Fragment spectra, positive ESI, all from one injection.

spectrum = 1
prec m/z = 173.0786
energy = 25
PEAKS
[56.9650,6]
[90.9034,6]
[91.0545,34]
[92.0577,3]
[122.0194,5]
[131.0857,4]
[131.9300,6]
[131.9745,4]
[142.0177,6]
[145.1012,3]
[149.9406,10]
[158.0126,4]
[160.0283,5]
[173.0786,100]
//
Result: Best ion formula, uncertain: C6H14NaO4+. This spectrum alone may not be enough to confirm it.

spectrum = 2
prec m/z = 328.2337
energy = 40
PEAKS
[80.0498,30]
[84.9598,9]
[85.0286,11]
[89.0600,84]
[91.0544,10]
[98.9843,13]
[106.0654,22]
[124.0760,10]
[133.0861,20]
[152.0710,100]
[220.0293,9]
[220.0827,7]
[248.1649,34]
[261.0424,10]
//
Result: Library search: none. Formula: undetermined. Low-mass fragments fit 124.0760 C7H10NO+, 106.0654 C7H8N+, 91.0544 C7H7+, 89.0600 C4H9O2+, 85.0286 C4H5O2+, 80.0498 C5H6N+. Possible markers: 89.0600 (polyethylene glycol unit).

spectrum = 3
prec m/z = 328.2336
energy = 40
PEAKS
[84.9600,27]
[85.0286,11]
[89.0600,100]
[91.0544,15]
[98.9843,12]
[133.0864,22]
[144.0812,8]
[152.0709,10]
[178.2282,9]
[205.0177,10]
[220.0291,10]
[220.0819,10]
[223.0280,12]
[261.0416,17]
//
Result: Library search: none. Formula: undetermined. Low-mass fragments fit 91.0544 C7H7+, 89.0600 C4H9O2+, 85.0286 C4H5O2+. Possible markers: 89.0600 (polyethylene glycol unit).

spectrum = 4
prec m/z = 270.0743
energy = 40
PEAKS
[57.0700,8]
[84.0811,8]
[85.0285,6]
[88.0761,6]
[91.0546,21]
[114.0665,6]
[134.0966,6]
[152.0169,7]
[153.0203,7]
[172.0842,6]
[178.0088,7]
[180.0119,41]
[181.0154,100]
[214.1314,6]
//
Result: Best ion formula, uncertain: C13H13NNaO4+. This ion alone may not settle the call.

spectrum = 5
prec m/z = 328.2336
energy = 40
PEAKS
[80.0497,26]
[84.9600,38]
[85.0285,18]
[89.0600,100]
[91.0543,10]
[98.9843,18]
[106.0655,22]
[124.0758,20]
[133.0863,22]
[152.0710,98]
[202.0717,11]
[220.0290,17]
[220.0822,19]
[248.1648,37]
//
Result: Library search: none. Formula: undetermined. Low-mass fragments fit 124.0758 C7H10NO+, 106.0655 C7H8N+, 91.0543 C7H7+, 89.0600 C4H9O2+, 85.0285 C4H5O2+, 80.0497 C5H6N+. Possible markers: 89.0600 (polyethylene glycol unit).

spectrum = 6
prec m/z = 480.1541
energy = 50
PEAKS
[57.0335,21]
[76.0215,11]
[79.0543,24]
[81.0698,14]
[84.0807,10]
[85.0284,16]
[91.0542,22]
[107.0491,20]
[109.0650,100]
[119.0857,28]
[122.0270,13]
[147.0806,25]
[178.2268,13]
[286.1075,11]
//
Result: Best ion formula, uncertain: C19H30NO11S+.
Assigned peaks: 286.1075 = C16H16NO4+; 147.0806 = C10H11O+; 122.0270 = C3H8NO2S+; 119.0857 = C9H11+; 109.0650 = C7H9O+; 107.0491 = C7H7O+; 91.0542 = C7H7+; 85.0284 = C4H5O2+; 84.0807 = C5H10N+; 81.0698 = C6H9+; 79.0543 = C6H7+; 76.0215 = C2H6NS+; 57.0335 = C3H5O+

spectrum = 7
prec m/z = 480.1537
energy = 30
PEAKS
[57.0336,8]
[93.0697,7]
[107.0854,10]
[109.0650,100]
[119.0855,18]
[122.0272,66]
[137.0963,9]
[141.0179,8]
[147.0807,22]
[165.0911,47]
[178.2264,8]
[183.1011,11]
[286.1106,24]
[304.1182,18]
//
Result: Ion C19H30NO11S+, likely [M+H]+ of C19H29NO11S; structure open.
Assigned peaks: 304.1182 = C16H18NO5+; 286.1106 = C13H20NO4S+; 183.1011 = C10H15O3+; 165.0911 = C10H13O2+; 147.0807 = C10H11O+; 141.0179 = C6H5O4+; 137.0963 = C9H13O+; 122.0272 = C3H8NO2S+; 119.0855 = C9H11+; 109.0650 = C7H9O+; 107.0854 = C8H11+; 93.0697 = C7H9+; 57.0336 = C3H5O+

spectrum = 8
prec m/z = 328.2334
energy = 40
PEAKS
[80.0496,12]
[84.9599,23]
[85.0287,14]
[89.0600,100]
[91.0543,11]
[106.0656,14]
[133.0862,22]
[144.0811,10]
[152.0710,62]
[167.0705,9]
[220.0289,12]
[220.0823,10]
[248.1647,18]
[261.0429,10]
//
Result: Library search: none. Formula: undetermined. Low-mass fragments fit 106.0656 C7H8N+, 91.0543 C7H7+, 89.0600 C4H9O2+, 85.0287 C4H5O2+, 80.0496 C5H6N+. Possible markers: 89.0600 (polyethylene glycol unit).

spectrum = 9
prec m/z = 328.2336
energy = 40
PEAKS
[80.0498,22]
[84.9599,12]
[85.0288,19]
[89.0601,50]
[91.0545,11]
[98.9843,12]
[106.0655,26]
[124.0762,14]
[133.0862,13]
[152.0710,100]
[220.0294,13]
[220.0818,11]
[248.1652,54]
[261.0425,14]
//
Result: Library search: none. Formula: undetermined. Low-mass fragments fit 124.0762 C7H10NO+, 106.0655 C7H8N+, 91.0545 C7H7+, 89.0601 C4H9O2+, 85.0288 C4H5O2+, 80.0498 C5H6N+. Possible markers: 89.0601 (polyethylene glycol unit).

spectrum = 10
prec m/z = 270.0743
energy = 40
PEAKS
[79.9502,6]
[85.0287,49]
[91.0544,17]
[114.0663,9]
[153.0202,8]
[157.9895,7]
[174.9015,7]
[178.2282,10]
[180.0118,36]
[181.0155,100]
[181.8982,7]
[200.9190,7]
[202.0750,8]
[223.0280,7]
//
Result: Best ion formula, uncertain: C13H13NNaO4+. This ion alone may not settle the call.

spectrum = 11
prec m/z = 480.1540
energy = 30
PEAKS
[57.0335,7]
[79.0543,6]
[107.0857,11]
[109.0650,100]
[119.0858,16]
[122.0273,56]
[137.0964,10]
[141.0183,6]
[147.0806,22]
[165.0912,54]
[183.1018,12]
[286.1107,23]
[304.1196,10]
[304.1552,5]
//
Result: Ion C19H30NO11S+, likely [M+H]+ of C19H29NO11S; structure open.
Assigned peaks: 304.1552 = C17H22NO4+; 286.1107 = C13H20NO4S+; 183.1018 = C10H15O3+; 165.0912 = C10H13O2+; 147.0806 = C10H11O+; 141.0183 = C6H5O4+; 137.0964 = C9H13O+; 122.0273 = C3H8NO2S+; 119.0858 = C9H11+; 109.0650 = C7H9O+; 107.0857 = C8H11+; 79.0543 = C6H7+; 57.0335 = C3H5O+

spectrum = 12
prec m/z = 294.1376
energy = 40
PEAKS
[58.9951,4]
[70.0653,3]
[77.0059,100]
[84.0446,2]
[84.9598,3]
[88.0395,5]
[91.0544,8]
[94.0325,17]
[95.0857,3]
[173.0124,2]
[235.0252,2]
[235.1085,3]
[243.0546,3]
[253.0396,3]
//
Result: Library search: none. Ranked ion formulas (unconfirmed): C12H24NO5S+ (68% of fragment height). Low-mass fragments fit 91.0544 C7H7+, 88.0395 C3H6NO2+.

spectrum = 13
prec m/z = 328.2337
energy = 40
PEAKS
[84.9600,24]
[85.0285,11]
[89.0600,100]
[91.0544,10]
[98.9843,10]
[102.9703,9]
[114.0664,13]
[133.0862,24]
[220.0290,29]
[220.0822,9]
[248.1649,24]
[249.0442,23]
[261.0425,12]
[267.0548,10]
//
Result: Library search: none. Formula: undetermined. Low-mass fragments fit 114.0664 C4H8N3O+, 91.0544 C7H7+, 89.0600 C4H9O2+, 85.0285 C4H5O2+. Possible markers: 89.0600 (polyethylene glycol unit).

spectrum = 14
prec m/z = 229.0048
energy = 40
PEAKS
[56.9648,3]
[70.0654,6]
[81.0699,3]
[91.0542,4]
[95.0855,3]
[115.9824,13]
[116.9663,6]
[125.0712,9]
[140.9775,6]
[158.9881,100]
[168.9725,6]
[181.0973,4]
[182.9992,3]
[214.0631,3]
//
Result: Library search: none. Formula: undetermined.

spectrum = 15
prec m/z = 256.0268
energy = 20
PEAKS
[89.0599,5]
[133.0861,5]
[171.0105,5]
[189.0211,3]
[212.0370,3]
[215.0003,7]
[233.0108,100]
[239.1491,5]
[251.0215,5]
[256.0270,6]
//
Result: Likely iron adduct ion: FeC9H14NO4+.

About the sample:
Species named by the depositors: Homo sapiens
Dataset: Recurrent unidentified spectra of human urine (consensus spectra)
